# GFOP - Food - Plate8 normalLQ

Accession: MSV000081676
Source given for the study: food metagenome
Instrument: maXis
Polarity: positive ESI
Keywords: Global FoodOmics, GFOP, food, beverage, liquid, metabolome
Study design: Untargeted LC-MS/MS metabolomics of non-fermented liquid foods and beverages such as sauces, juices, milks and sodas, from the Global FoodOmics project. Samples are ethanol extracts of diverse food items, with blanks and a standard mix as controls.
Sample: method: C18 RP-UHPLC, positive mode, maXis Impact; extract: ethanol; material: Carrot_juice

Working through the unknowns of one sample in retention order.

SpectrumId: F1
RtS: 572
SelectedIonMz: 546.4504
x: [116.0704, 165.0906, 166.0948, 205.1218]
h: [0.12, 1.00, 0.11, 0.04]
annotation: ["C5H10NO2+", "C10H13O2+", null, null]
ID: Tentative composition C34H60NO4+. Estimated probability 0.56.

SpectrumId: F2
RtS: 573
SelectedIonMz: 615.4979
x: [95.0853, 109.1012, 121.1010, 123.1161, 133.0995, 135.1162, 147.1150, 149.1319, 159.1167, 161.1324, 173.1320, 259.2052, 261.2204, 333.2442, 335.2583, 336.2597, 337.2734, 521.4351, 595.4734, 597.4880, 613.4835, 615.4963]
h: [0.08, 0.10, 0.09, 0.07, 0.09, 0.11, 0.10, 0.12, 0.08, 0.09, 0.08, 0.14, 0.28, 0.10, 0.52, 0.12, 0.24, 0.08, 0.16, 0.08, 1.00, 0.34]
annotation: ["C7H11+", "C8H13+", "C9H13+", "C9H15+", null, "C10H15+", null, "C11H17+", "C12H15+", "C12H17+", "C13H17+", "C18H27O+", "C18H29O+", null, "C21H35O3+", null, "C21H37O3+", "C36H57O2+", null, "C39H65O4+", null, "C39H67O5+ precursor"]
ID: Composition C39H67O5+; not identified further. Estimated probability 0.95.

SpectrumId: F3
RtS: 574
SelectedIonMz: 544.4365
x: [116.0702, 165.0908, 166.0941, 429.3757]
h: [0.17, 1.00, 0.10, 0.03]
annotation: ["C5H10NO2+", "C10H13O2+", null, null]
ID: C34H58NO4+; most likely C34H57NO4 as [M+H]+. No structure assigned. Estimated probability 0.89.

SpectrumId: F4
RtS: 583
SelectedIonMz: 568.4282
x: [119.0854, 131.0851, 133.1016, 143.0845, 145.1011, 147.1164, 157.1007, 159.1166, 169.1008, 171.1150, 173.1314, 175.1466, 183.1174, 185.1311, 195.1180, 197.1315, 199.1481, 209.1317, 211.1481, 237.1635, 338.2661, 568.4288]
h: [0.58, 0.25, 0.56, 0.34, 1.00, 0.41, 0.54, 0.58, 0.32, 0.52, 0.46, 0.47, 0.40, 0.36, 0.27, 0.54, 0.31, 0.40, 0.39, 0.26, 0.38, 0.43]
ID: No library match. No formula scored well. Small ions: 173.1314 C13H17+, 169.1008 C13H13+, 159.1166 C12H15+, 157.1007 C12H13+, 147.1164 C11H15+, 145.1011 C11H13+, 143.0845 C11H11+, 133.1016 C10H13+, 131.0851 C10H11+, 119.0854 C9H11+.

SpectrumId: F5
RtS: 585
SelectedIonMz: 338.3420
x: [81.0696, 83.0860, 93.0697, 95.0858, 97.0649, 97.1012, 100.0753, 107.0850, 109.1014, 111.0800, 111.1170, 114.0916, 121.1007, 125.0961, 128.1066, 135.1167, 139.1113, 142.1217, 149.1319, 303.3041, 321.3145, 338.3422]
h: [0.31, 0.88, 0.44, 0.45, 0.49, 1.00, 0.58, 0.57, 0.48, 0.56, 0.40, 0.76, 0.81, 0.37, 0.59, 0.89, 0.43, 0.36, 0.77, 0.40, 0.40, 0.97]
annotation: ["C6H9+", "C6H11+", "C7H9+", "C7H11+", "C6H9O+", "C7H13+", "C5H10NO+", "C8H11+", "C8H13+", "C7H11O+", "C8H15+", "C6H12NO+", "C9H13+", "C8H13O+", "C7H14NO+", "C10H15+", "C9H15O+", "C8H16NO+", "C11H17+", "C22H39+", "C22H41O+", "C22H44NO+ precursor"]
ID: C22H44NO+; most likely C22H43NO as [M+H]+. No structure assigned. Class: Fatty Acyls. Estimated probability 0.97.

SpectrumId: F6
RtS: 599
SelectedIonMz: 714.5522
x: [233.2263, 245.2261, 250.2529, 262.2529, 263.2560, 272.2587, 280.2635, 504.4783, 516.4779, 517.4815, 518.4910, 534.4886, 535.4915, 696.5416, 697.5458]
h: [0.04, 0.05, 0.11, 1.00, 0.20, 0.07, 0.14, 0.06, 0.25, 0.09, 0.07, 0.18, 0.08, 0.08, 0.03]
annotation: [null, "C18H29+", "C17H32N+", "C18H32N+", null, "C16H34NO2+", "C18H34NO+", "C33H62NO2+", "C34H62NO2+", null, "C34H64NO2+", "C34H64NO3+", null, "C40H74NO8+", null]
ID: A weak lead: HexCer 34:2;O3, C40H75NO9, [M+H]+. Estimated probability 0.53.

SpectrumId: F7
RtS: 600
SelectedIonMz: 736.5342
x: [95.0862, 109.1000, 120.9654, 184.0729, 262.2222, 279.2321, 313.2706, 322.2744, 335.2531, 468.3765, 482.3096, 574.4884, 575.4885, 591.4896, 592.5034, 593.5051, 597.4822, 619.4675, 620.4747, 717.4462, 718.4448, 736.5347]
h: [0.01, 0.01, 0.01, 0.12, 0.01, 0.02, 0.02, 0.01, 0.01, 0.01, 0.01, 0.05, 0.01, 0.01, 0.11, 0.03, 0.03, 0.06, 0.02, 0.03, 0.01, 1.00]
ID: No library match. No formula scored well.

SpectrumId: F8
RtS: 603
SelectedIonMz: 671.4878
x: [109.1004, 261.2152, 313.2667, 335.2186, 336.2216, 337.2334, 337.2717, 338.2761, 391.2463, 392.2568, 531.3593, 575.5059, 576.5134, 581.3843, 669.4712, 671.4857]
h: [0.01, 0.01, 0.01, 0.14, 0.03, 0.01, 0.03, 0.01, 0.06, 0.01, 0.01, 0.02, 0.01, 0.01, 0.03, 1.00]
annotation: ["C8H13+", null, null, "C18H32NaO4+", null, "C18H34NaO4+", null, null, null, null, null, null, null, null, null, "C39H68NaO7+ precursor"]
ID: Tentative composition C39H68NaO7+.

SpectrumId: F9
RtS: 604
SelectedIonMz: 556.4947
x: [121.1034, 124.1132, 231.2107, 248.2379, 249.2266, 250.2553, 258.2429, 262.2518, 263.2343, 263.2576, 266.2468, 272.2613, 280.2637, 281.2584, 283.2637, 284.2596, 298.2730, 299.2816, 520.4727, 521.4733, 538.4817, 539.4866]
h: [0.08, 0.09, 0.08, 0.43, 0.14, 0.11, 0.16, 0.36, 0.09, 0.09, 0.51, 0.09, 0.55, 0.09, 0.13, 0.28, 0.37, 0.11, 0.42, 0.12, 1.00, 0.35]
annotation: [null, null, "C17H27+", "C17H30N+", null, null, "C15H32NO2+", "C18H32N+", null, null, "C17H32NO+", null, "C18H34NO+", null, "C18H35O2+", null, "C18H36NO2+", null, "C33H62NO3+", null, "C33H64NO4+", null]
ID: C33H66NO5+; most likely C33H65NO5 as [M+H]+. No structure assigned. Class: Sphingolipids. Estimated probability 0.83.

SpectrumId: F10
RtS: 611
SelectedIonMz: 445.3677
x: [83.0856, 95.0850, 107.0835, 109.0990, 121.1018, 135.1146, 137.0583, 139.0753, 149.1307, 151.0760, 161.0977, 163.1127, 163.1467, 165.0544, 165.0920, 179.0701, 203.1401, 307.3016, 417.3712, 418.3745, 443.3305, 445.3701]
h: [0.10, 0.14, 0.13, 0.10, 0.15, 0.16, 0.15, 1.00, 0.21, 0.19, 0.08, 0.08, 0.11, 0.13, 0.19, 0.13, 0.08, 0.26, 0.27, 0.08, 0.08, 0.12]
annotation: ["C6H11+", "C7H11+", null, null, "C9H13+", null, null, "C8H11O2+", null, "C9H11O2+", null, null, null, "C9H9O3+", null, "C10H11O3+", null, null, "C28H49O2+", null, null, "C29H49O3+ precursor"]
ID: Tentative composition C29H49O3+. This spectrum alone may not be enough to confirm it. Estimated probability 0.59.

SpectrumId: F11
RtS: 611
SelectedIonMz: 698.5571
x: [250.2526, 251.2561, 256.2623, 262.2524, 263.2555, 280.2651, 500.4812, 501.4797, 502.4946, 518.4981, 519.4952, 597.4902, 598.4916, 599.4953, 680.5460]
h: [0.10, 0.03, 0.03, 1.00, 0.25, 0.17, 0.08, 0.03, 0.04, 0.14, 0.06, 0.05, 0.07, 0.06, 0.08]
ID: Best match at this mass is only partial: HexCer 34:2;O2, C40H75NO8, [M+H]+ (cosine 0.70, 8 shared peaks). No formula scored well.

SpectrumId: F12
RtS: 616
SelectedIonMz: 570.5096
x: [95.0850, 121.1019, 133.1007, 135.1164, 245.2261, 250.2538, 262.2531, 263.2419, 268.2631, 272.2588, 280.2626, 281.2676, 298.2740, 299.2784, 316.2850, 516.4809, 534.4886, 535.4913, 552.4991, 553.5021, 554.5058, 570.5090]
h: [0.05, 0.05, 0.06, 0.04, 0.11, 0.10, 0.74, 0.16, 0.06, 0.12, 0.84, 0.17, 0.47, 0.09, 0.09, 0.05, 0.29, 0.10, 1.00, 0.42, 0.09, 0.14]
annotation: ["C7H11+", "C9H13+", "C10H13+", "C10H15+", "C18H29+", null, "C18H32N+", null, "C17H34NO+", "C16H34NO2+", "C18H34NO+", null, "C18H36NO2+", null, "C18H38NO3+", null, "C34H64NO3+", null, "C34H66NO4+", null, null, "C34H68NO5+ precursor"]
ID: C34H68NO5+; most likely C34H67NO5 as [M+H]+. No structure assigned. Estimated probability 0.99.

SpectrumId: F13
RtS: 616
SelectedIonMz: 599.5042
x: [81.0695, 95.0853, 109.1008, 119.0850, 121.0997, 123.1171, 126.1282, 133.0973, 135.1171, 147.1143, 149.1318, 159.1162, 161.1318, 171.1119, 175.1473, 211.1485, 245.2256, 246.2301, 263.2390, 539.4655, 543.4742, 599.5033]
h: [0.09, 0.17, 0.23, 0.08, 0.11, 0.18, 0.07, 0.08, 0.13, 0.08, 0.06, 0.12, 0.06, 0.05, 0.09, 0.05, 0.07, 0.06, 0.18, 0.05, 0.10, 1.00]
annotation: ["C6H9+", "C7H11+", "C8H13+", "C9H11+", null, "C9H15+", null, null, "C10H15+", null, "C11H17+", "C12H15+", "C12H17+", null, "C13H19+", "C16H19+", "C18H29+", null, null, null, "C36H63O3+", "C39H67O4+ precursor"]
ID: Tentative composition C39H67O4+. Estimated probability 0.86.

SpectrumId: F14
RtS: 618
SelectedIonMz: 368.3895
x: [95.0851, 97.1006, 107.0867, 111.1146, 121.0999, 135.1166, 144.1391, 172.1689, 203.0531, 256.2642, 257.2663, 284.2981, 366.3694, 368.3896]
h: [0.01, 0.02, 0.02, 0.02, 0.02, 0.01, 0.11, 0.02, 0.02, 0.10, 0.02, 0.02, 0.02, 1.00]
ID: Composition C24H50NO+; not identified further.

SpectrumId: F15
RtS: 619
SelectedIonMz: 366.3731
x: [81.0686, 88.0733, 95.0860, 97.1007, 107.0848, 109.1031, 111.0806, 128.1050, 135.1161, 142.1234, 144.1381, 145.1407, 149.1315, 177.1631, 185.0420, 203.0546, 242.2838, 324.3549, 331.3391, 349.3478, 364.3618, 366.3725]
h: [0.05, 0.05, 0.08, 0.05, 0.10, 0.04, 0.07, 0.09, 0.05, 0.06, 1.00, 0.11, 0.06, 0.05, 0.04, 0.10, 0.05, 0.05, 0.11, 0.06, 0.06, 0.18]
annotation: [null, null, "C7H11+", "C7H13+", "C8H11+", null, "C7H11O+", null, "C10H15+", null, "C8H18NO+", null, "C11H17+", "C13H21+", null, null, "C16H36N+", null, null, null, null, "C24H48NO+ precursor"]
ID: Composition C24H48NO+; not identified further. Estimated probability 0.95.
